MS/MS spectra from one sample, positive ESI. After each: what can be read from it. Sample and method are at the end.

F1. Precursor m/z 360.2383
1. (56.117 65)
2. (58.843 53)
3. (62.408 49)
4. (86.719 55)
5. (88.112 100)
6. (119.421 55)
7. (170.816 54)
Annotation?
Best ion formula, uncertain: C18H34NO6+. This scan alone may not settle the call. Some main peaks are unassigned, so the spectrum may be mixed. The spectrum may be mixed. RT 9.0 min. CE 30.

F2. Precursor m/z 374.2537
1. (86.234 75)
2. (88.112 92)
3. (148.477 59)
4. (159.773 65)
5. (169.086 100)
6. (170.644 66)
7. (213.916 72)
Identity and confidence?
Best ion formula, uncertain: C19H36NO6+. Some main peaks are unassigned, so the spectrum may be mixed. The spectrum may be mixed. RT 9.0 min. CE 30.

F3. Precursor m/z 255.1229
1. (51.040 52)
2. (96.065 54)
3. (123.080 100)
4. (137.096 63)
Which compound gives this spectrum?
Best ion formula, uncertain: C13H19O5+. Another ion of the same compound would help confirm this. The spectrum may be mixed. RT 9.0 min. CE 30.
Peak formulas, by exact mass: 137.096 C9H13O+ | 123.080 C8H11O+

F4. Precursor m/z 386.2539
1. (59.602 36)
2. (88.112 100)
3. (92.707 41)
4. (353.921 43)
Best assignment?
Best ion formula, uncertain: C20H36NO6+. This scan alone may not settle the call. The spectrum may be mixed. RT 9.0 min. CE 30.

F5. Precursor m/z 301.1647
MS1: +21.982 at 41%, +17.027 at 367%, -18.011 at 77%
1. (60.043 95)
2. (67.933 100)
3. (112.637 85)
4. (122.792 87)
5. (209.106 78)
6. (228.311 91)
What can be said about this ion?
Best ion formula, uncertain: C15H25O6+. Another ion of the same compound would help confirm this. Some main peaks are unassigned, so the spectrum may be mixed. RT 9.0 min. CE 30.

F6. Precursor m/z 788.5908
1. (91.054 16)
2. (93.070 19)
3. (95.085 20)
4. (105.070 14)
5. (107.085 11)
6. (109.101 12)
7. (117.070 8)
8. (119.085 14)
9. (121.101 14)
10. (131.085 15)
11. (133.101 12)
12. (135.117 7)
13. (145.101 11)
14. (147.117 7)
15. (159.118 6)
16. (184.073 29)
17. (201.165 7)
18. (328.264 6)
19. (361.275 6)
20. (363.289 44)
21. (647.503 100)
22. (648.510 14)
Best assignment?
Best ion formula, uncertain: C42H83N3O8P+. Another ion of the same compound would help confirm this. The spectrum may be mixed. RT 9.1 min. CE 30.
Peak formulas, by exact mass: 648.510 C39H71NO4P+ | 647.503 C39H70NO4P+• | 363.289 C23H39O3+ | 328.264 C22H34NO+ | 184.073 C5H15NO4P+ | 147.117 C11H15+ | 145.101 C11H13+ | 135.117 C10H15+ | 133.101 C10H13+ | 131.085 C10H11+ | 121.101 C9H13+ | 119.085 C9H11+ | 117.070 C9H9+ | 109.101 C8H13+ | 107.085 C8H11+ | 105.070 C8H9+ | 95.085 C7H11+ | 93.070 C7H9+ | 91.054 C7H7+

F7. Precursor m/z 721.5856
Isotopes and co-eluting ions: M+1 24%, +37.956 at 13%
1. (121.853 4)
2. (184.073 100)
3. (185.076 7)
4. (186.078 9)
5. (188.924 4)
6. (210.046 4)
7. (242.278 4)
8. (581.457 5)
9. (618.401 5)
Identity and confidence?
Likely formula C39H81N2O7P ([M+H]+, ion C39H82N2O7P+). RT 9.1 min. CE 30.
Peak formulas, by exact mass: 184.073 C5H15NO4P+

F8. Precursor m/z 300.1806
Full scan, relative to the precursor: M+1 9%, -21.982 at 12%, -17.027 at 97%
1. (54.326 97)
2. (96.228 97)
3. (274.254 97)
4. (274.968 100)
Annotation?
Best ion formula, uncertain: C15H26NO5+. This scan alone may not settle the call. Some main peaks are unassigned, so the spectrum may be mixed. RT 9.1 min. CE 30.

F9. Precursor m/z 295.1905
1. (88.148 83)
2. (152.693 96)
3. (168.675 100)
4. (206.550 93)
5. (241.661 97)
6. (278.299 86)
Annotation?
The ion is C17H27O4+. This scan alone may not settle the call. Some main peaks are unassigned, so the spectrum may be mixed. The spectrum may be mixed. RT 9.1 min. CE 30.

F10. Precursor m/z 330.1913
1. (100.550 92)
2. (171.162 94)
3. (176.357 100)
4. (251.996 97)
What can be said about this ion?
Best ion formula, uncertain: C16H28NO6+. This scan alone may not settle the call. Some main peaks are unassigned, so the spectrum may be mixed. The spectrum may be mixed. RT 9.1 min. CE 30.

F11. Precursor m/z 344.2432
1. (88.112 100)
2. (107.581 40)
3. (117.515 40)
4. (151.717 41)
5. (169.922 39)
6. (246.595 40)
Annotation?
Best ion formula, uncertain: C18H34NO5+. This scan alone may not settle the call. Some main peaks are unassigned, so the spectrum may be mixed. The spectrum may be mixed. RT 9.1 min. CE 30.

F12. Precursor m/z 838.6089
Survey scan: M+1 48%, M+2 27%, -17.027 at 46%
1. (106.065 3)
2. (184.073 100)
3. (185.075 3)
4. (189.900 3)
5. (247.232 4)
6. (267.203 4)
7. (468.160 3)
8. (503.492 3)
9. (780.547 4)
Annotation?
Best ion formula, uncertain: C46H85N3O8P+. Another ion of the same compound would help confirm this. RT 9.1 min. CE 30.
Peak formulas, by exact mass: 184.073 C5H15NO4P+

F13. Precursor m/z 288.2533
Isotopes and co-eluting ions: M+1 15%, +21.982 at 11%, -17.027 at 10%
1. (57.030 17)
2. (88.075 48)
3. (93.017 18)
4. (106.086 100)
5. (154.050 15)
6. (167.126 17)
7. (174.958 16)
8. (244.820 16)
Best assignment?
[M+H]+ of C16H33NO3; a weak lead is Lauryl diethanolamide, CCCCCCCCCCCC(=O)N(CCO)CCO or something close to it. Class: Fatty Acyls. RT 9.1 min. CE 30.
Peak formulas, by exact mass: 106.086 C4H12NO2+ | 88.075 C4H10NO+
Possible structures for C16H33NO3 [M+H]+ (probability): Lauryl diethanolamide, CCCCCCCCCCCC(=O)N(CCO)CCO, p=0.56 | not listed, p=0.44

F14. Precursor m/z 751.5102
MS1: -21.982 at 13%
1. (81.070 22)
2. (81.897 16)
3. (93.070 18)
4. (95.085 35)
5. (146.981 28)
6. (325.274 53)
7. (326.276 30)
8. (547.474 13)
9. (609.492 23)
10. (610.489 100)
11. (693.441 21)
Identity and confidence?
The ion is C42H73NO8P+. The selected precursor is its M+1 isotope peak. RT 9.1 min. CE 30.

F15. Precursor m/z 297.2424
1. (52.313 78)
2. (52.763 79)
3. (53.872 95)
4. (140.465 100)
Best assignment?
Best ion formula, uncertain: C18H33O3+. This scan alone may not settle the call. Some main peaks are unassigned, so the spectrum may be mixed. The spectrum may be mixed. RT 9.1 min. CE 30.

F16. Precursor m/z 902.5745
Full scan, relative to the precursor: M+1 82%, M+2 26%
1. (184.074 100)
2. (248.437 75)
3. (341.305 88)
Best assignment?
Best ion formula, uncertain: C47H85NO13P+. This scan alone may not settle the call. RT 9.1 min. CE 30.
Peak formulas, by exact mass: 341.305 C21H41O3+ | 184.074 C12H10NO+

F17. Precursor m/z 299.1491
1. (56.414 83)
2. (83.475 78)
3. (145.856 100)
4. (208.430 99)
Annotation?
Best ion formula, uncertain: C15H23O6+. Another ion of the same compound would help confirm this. Some main peaks are unassigned, so the spectrum may be mixed. The spectrum may be mixed. RT 9.1 min. CE 30.

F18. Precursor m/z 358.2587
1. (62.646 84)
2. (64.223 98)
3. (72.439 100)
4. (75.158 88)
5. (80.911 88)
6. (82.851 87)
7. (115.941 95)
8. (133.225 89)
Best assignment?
Best ion formula, uncertain: C19H36NO5+. Another ion of the same compound would help confirm this. Some main peaks are unassigned, so the spectrum may be mixed. The spectrum may be mixed. RT 9.1 min. CE 30.

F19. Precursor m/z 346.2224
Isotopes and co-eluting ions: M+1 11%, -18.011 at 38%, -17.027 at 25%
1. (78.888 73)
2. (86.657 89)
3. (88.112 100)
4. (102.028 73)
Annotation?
Best ion formula, uncertain: C17H32NO6+. This scan alone may not settle the call. Some main peaks are unassigned, so the spectrum may be mixed. RT 9.1 min. CE 30.

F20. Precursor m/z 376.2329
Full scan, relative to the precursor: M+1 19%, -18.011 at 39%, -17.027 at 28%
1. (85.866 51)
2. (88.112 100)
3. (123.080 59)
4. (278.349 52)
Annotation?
Best ion formula, uncertain: C18H34NO7+. This scan alone may not settle the call. RT 9.1 min. CE 30.
Peak formulas, by exact mass: 123.080 C8H11O+ | 88.112 C5H14N+

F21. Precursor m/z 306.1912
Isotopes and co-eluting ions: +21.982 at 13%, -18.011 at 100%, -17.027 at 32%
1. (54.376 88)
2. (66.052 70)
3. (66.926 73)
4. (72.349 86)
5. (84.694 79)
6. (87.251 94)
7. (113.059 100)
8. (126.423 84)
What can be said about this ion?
Best ion formula, uncertain: C14H28NO6+. This scan alone may not settle the call. Some main peaks are unassigned, so the spectrum may be mixed. RT 9.1 min. CE 30.

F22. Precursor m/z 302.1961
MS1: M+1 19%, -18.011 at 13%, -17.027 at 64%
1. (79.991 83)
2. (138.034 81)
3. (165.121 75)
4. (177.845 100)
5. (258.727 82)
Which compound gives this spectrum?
Best ion formula, uncertain: C15H28NO5+. This scan alone may not settle the call. Some main peaks are unassigned, so the spectrum may be mixed. RT 9.1 min. CE 30.

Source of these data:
Mass spectrometer: Thermo Orbitrap ID-X Tribrid
Sample: method: positive mode lipidomics, C18; run type: pooled QC; chromatography: Reversed phase; Thermo Accucore Vanquish C18+ UHPLC (100 x 2.1mm, 1.5um); material: Worms
Dataset: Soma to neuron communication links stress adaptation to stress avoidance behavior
